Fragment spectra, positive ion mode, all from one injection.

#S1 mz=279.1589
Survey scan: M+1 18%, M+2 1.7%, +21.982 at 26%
strong (>30%): 149.0233 [C8H5O3+]
What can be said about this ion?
[M+H]+ of C16H22O4; a weak lead is Dibutyl phthalate, CCCCOC(=O)c1ccccc1C(=O)OCCCC or something close to it. Class: Benzene and substituted derivatives. Elutes at 177 s. CE 30.
Possible structures for C16H22O4 [M+H]+ (probability): Dibutyl phthalate, CCCCOC(=O)c1ccccc1C(=O)OCCCC: 44%; Diisobutyl phthalate, CC(C)COC(=O)c1ccccc1C(=O)OCC(C)C: 6%; Octyl hydrogen phthalate, CCCCCCCCOC(=O)c1ccccc1C(=O)O: 5%; other: 45%

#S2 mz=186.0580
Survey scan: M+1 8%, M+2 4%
strong (>30%): 186.0580 [C8H12NO2S+ precursor]
medium (5-30%): 106.0652 [C7H8N+]
weak (<5%): 168.0474 [C8H10NOS+] 93.0574 [C6H7N+•]
Which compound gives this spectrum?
Ion formula probably C8H12NO2S+. This spectrum alone may not be enough to confirm it. Elutes at 177 s. CE 30.

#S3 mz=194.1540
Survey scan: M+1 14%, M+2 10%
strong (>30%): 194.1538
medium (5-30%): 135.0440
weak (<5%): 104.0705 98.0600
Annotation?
Composition C12H20NO+; not identified further. May be an in-source fragment. Elutes at 178 s. CE 30.

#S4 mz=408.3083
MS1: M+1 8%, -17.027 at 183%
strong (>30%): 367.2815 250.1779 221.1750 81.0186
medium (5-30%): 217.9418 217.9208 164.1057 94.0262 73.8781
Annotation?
Tentative formulas, best first: C22H43NNaO4+ (72% of fragment height). Elutes at 179 s. CE 30.

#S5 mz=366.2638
strong (>30%): 88.1121 [C5H14N+]
weak (<5%): 219.0088 88.0757 71.0856
Which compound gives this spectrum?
Ion formula probably C21H36NO4+. Elutes at 179 s. CE 30.

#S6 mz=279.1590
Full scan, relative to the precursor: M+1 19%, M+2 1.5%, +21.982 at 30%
strong (>30%): 149.0233 [C8H5O3+]
weak (<5%): 205.0864
Identity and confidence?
[M+H]+ of C16H22O4; a weak lead is Dibutyl phthalate, CCCCOC(=O)c1ccccc1C(=O)OCCCC or something close to it. Class: Benzene and substituted derivatives. Elutes at 179 s. CE 30.
Possible structures for C16H22O4 [M+H]+ (probability): Dibutyl phthalate, CCCCOC(=O)c1ccccc1C(=O)OCCCC: 44%; Diisobutyl phthalate, CC(C)COC(=O)c1ccccc1C(=O)OCC(C)C: 7%; Octyl hydrogen phthalate, CCCCCCCCOC(=O)c1ccccc1C(=O)O: 6%; Butyl isobutyl phthalate, CCCCOC(=O)c1ccccc1C(=O)OCC(C)C: 3%; other: 40%

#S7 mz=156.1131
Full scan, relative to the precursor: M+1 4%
strong (>30%): 111.0916 [C6H11N2+]
medium (5-30%): 156.1132 [C7H14N3O+ precursor] 112.0756 [C6H10NO+] 84.0808 [C5H10N+]
Which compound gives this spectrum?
C7H14N3O+; most likely C7H13N3O as [M+H]+. No structure assigned. Class: Carboxylic acids and derivatives. Elutes at 179 s. CE 30.

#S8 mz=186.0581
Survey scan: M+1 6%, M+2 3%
strong (>30%): 186.0580 [C8H12NO2S+ precursor]
medium (5-30%): 106.0651 [C7H8N+]
weak (<5%): 168.0475 [C8H10NOS+] 93.0574 [C6H7N+•]
What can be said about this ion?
Ion formula probably C8H12NO2S+. This spectrum alone may not be enough to confirm it. Elutes at 180 s. CE 30.

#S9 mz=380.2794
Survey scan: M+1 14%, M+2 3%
strong (>30%): 102.1278 [C6H16N+]
medium (5-30%): 85.1011 [C6H13+]
weak (<5%): 275.9741 265.7385 80.9478
Identity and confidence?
Ion formula probably C22H38NO4+. Elutes at 180 s. CE 30.

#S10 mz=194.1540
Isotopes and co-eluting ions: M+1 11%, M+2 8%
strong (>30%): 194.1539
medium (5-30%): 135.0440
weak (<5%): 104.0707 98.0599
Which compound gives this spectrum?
Composition C12H20NO+; not identified further. May be an in-source fragment. Elutes at 181 s. CE 30.

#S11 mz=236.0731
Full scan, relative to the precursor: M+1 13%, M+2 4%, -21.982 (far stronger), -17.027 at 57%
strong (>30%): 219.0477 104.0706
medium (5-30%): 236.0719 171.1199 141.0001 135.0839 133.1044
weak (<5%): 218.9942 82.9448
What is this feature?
Precursor loses NH3 to 219.0477. Small ions: 104.0706 C4H10NO2+. Elutes at 181 s. CE 30.

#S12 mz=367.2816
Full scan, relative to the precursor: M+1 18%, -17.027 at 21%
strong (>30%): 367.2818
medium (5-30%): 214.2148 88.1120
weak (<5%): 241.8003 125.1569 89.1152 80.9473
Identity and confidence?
Composition C20H40NaO4+; not identified further. Another ion of the same compound would help confirm this. Elutes at 181 s. CE 30.

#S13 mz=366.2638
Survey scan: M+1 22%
strong (>30%): 88.1121 [C5H14N+]
medium (5-30%): 217.2560 80.9478 71.0858 [C5H11+]
weak (<5%): 88.0757
What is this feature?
Ion formula probably C21H36NO4+. Elutes at 182 s. CE 30.

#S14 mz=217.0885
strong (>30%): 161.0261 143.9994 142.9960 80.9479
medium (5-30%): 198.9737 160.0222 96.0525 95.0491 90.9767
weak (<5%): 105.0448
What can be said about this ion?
Precursor loses C4H8 to 161.0261. Small ions: 95.0491 C6H7O+. Elutes at 182 s. CE 30.

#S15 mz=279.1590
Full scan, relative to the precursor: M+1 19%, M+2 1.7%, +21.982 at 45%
strong (>30%): 149.0233 [C8H5O3+]
weak (<5%): 205.0861
Which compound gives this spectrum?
[M+H]+ of C16H22O4; a weak lead is Dibutyl phthalate, CCCCOC(=O)c1ccccc1C(=O)OCCCC or something close to it. Class: Benzene and substituted derivatives. Elutes at 182 s. CE 30.
Possible structures for C16H22O4 [M+H]+ (probability): Dibutyl phthalate, CCCCOC(=O)c1ccccc1C(=O)OCCCC: 44%; Diisobutyl phthalate, CC(C)COC(=O)c1ccccc1C(=O)OCC(C)C: 6%; Octyl hydrogen phthalate, CCCCCCCCOC(=O)c1ccccc1C(=O)O: 5%; other: 45%

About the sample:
Source: Homo sapiens
Mass spectrometer: Thermo Q Exactive HF hybrid Orbitrap
Study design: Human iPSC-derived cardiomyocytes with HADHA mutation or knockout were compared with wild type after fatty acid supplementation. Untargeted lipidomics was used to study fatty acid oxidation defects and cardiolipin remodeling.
Run details: material: iPSC-derived cardiomyocytes; mass range: lowmz; treatment: fatty acid supplementation; method: reversed phase C18, positive mode; time: 12 days; genotype: HADHA mutant
Project: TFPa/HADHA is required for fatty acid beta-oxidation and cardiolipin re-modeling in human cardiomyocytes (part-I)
